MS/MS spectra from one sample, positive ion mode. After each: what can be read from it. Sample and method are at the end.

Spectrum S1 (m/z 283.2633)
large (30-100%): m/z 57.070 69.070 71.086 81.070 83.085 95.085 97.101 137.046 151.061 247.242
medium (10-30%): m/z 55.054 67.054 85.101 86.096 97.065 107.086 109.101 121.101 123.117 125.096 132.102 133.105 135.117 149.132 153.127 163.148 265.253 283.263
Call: Neutral losses: H2O to 265.253, 2 H2O to 247.242. Small ions: 153.127 C10H17O+, 125.096 C8H13O+, 123.117 C9H15+, 109.101 C8H13+, 97.101 C7H13+, 97.065 C6H9O+, 95.085 C7H11+, 85.101 C6H13+, 83.085 C6H11+, 81.070 C6H9+, 71.086 C5H11+, 69.070 C5H9+, 67.054 C5H7+, 57.070 C4H9+, 55.054 C4H7+. Formula: undetermined. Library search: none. RT 70 s.

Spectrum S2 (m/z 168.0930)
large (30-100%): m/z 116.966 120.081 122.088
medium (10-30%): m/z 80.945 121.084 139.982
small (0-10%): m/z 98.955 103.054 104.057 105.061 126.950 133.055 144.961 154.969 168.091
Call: Neutral losses: CH2O2 to 122.088. Small ions: 103.054 C8H7+. Formula: undetermined. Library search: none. RT 89 s.

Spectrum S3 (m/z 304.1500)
large (30-100%): m/z 85.028 [C4H5O2+] 86.096 [C5H12N+] 125.059 [C7H9O2+] 132.102 [C6H14NO2+]
medium (10-30%): m/z 60.081 [C3H10N+] 69.070 [C5H9+] 88.039 [C3H6NO2+] 97.064 [C6H9O+] 115.075 [C6H11O2+] 127.050 [C5H7N2O2+] 143.070 [C7H11O3+] 145.060 [C5H9N2O3+] 173.055 [C6H9N2O4+] 226.893 227.091 [C11H15O5+ loss of CH7N3O]
small (0-10%): m/z 51.079 57.033 [C3H5O+] 73.065 [C4H9O+] 143.118 [C7H15N2O+] 161.080 [C7H13O4+] 208.882 240.133 [C11H18N3O3+ loss of CH2O2 + H2O] 245.101 [C11H17O6+ loss of CH5N3] 258.147 280.868
Call: Ion C12H22N3O6+, likely [M+H]+ of C12H21N3O6; structure open. A better scan would help confirm this. Estimated probability 0.92. RT 169 s.

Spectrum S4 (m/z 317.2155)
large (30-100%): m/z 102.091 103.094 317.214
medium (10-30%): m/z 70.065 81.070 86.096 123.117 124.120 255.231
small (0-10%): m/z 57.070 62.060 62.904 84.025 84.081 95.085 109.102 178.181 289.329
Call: Small ions: 123.117 C9H15+, 102.091 C5H12NO+, 95.085 C7H11+, 86.096 C5H12N+, 84.081 C5H10N+, 81.070 C6H9+, 70.065 C4H8N+, 57.070 C4H9+. Formula: undetermined. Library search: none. RT 220 s.

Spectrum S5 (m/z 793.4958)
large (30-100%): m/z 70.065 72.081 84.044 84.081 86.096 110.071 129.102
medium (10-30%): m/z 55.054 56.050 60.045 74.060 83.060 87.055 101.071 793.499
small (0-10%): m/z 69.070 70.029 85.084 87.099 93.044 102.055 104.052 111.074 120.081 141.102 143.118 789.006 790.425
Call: Small ions: 143.118 C7H15N2O+, 129.102 C6H13N2O+, 110.071 C5H8N3+, 102.055 C4H8NO2+, 101.071 C4H9N2O+, 93.044 C5H5N2+, 87.055 C3H7N2O+, 86.096 C5H12N+, 84.081 C5H10N+, 84.044 C4H6NO+, 83.060 C4H7N2+, 74.060 C3H8NO+, 72.081 C4H10N+, 70.065 C4H8N+, 70.029 C3H4NO+, 69.070 C5H9+, 60.045 C2H6NO+, 56.050 C3H6N+, 55.054 C4H7+. Formula: undetermined. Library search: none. RT 248 s.

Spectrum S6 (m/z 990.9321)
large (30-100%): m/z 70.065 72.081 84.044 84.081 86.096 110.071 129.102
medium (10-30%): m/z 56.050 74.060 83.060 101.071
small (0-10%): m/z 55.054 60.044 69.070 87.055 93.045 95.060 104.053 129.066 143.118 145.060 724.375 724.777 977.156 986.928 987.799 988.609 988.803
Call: Small ions: 145.060 C5H9N2O3+, 143.118 C7H15N2O+, 129.102 C6H13N2O+, 129.066 C5H9N2O2+, 110.071 C5H8N3+, 101.071 C4H9N2O+, 95.060 C5H7N2+, 93.045 C5H5N2+, 87.055 C3H7N2O+, 86.096 C5H12N+, 84.081 C5H10N+, 84.044 C4H6NO+, 83.060 C4H7N2+, 74.060 C3H8NO+, 72.081 C4H10N+, 70.065 C4H8N+, 69.070 C5H9+, 60.044 C2H6NO+, 56.050 C3H6N+, 55.054 C4H7+. Formula: undetermined. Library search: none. RT 250 s.

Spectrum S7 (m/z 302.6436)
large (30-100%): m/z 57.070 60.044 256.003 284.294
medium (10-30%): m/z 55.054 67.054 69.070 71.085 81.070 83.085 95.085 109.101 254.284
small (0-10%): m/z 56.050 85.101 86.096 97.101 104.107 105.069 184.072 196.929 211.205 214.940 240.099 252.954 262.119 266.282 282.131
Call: Small ions: 97.101 C7H13+, 95.085 C7H11+, 86.096 C5H12N+, 85.101 C6H13+, 83.085 C6H11+, 81.070 C6H9+, 71.085 C5H11+, 69.070 C5H9+, 67.054 C5H7+, 60.044 C2H6NO+, 57.070 C4H9+, 55.054 C4H7+. Formula: undetermined. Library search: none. RT 418 s.

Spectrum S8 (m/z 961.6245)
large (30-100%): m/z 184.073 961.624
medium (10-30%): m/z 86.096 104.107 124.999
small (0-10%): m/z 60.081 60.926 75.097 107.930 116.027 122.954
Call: Small ions: 104.107 C5H14NO+, 86.096 C5H12N+. Formula: undetermined. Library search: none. RT 420 s.

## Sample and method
Source: Mus musculus
Mass spectrometer: Q Exactive
Data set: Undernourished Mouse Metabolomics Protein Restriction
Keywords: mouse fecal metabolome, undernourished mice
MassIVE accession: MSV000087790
